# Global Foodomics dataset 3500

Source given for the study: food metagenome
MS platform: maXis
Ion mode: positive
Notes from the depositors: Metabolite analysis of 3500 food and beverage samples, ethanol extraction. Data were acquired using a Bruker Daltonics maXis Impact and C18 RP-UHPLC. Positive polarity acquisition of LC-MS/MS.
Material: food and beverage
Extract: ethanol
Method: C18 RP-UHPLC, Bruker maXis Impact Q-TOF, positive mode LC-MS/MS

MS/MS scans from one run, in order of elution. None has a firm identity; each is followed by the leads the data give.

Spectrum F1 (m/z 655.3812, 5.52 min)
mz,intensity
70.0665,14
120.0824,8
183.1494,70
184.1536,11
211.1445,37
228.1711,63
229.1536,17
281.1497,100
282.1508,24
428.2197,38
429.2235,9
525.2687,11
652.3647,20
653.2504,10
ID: Likely formula C34H50N6O7 ([M+H]+, ion C34H51N6O7+). Estimated probability 0.84.
Peak assignments: 183.1494 C10H19N2O+; 211.1445 C11H19N2O2+; 228.1711 C11H22N3O2+; 281.1497 C14H21N2O4+; 428.2197 C25H32O6+•; 525.2687 C28H37N4O6+

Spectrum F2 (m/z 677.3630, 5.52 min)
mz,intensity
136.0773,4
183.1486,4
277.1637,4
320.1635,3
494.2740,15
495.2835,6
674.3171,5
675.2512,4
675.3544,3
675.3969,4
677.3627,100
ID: Likely formula C34H50N6O7 ([M+Na]+, ion C34H50N6NaO7+). This ion alone may not settle the call. Estimated probability 0.80.
Peak assignments: 183.1486 C10H19N2O+; 320.1635 C21H22NO2+; 494.2740 C25H37N5NaO4+; 677.3627 precursor

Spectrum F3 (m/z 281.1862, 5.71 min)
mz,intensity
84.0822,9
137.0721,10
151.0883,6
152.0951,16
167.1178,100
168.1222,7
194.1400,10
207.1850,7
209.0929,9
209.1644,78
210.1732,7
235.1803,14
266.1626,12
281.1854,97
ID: Likely formula C15H24N2O3 ([M+H]+, ion C15H25N2O3+). Estimated probability 0.85.
Peak assignments: 152.0951 C8H12N2O+•; 167.1178 C9H15N2O+; 207.1850 C13H23N2+ loss of C2H2O3; 209.0929 C10H13N2O3+ loss of C5H12; 209.1644 C12H21N2O+ loss of C3H4O2; 235.1803 C14H23N2O+ loss of CH2O2; 266.1626 C14H22N2O3+•; 281.1854 precursor

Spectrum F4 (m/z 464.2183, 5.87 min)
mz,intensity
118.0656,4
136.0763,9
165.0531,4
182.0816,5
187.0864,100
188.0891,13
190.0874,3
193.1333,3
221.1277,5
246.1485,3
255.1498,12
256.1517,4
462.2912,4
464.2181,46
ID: Likely formula C26H29N3O5 ([M+H]+, ion C26H30N3O5+). Likely class: Carboxylic acids and derivatives. Estimated probability 0.71.
Peak assignments: 136.0763 C8H10NO+; 182.0816 C9H12NO3+; 187.0864 C11H11N2O+; 221.1277 C12H17N2O2+; 255.1498 C16H19N2O+; 464.2181 precursor

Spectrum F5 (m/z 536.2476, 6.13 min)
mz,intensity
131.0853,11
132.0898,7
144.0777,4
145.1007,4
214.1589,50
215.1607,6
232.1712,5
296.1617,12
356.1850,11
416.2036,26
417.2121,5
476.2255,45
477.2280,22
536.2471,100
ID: Neutral losses: C2H4O2 to 476.2255, C6H12O6 to 356.1850. Fragments with one fitting formula: 145.1007 C11H13+, 131.0853 C10H11+.

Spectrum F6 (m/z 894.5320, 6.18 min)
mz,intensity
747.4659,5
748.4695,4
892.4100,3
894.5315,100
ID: Likely formula C45H73N7O10 ([M+Na]+, ion C45H73N7NaO10+). This ion alone may not settle the call. Estimated probability 0.74.
Peak assignments: 748.4695 C38H67N3NaO10+; 894.5315 precursor

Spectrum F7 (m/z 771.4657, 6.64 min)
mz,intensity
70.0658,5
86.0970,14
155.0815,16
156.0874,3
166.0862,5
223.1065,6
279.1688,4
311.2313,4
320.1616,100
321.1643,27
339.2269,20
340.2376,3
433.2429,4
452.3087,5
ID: Tentative composition C40H63N6O9+. Estimated probability 0.60.
Peak assignments: 70.0658 C4H8N+; 86.0970 C5H12N+; 155.0815 C7H11N2O2+; 166.0862 C9H12NO2+; 339.2269 C18H31N2O4+; 452.3087 C19H42N5O7+

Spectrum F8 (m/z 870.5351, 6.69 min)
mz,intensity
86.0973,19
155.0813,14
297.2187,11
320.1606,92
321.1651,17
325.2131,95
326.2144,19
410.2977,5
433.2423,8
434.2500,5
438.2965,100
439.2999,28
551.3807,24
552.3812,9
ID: Tentative composition C45H72N7O10+. Estimated probability 0.64.
Peak assignments: 86.0973 C5H12N+; 155.0813 C7H11N2O2+; 297.2187 C19H27N3+•; 410.2977 C17H40N5O6+; 433.2423 C21H37O9+

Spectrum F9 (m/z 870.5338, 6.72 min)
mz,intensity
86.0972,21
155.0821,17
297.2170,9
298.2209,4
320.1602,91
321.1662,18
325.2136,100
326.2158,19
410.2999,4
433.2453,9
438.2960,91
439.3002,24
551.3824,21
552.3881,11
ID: Tentative composition C45H72N7O10+. Estimated probability 0.64.
Peak assignments: 86.0972 C5H12N+; 155.0821 C7H11N2O2+; 297.2170 C16H29N2O3+; 320.1602 C16H22N3O4+; 325.2136 C18H25N6+; 433.2453 C22H33N4O5+

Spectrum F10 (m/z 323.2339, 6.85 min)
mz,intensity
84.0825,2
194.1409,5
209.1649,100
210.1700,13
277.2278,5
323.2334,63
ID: Tentative composition C18H31N2O3+. Estimated probability 0.64.
Peak assignments: 209.1649 C12H21N2O+; 277.2278 C17H29N2O+ loss of CH2O2; 323.2334 precursor

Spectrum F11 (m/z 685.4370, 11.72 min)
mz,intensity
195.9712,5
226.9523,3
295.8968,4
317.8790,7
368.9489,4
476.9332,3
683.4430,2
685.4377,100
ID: The ion is C42H63NaO4P+. This ion alone may not settle the call.

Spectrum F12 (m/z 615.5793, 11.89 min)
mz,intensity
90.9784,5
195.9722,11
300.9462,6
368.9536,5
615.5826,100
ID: Reads as inorganic or metal-containing ion. Estimated probability 0.65.

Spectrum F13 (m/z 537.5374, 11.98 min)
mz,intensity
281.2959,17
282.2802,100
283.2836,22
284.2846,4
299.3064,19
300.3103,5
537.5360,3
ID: The ion is C34H69N2O2+.

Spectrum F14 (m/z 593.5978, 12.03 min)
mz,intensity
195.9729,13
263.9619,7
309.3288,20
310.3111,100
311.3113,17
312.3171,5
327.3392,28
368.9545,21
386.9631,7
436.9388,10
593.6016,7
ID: Likely CCCCCCCCCCCCCCCCCC(=O)NCCNC(=O)CCCCCCCCCCCCCCCCC or a close isomer (C38H76N2O2, [M+H]+). Likely class: Fatty Acyls. Estimated probability 0.74.
Peak assignments: 310.3111 C20H40NO+; 593.6016 precursor
Structure candidates for C38H76N2O2 [M+H]+, most likely first: CCCCCCCCCCCCCCCCCC(=O)NCCNC(=O)CCCCCCCCCCCCCCCCC 74%; something else 26%

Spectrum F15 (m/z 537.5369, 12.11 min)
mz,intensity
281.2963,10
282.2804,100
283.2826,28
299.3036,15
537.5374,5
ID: The ion is C34H69N2O2+.

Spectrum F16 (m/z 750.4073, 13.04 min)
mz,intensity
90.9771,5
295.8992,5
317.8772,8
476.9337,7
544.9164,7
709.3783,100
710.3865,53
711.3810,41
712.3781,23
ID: Candidate ion formulas, none certain: C39H60NO13+ (58% of fragment height).
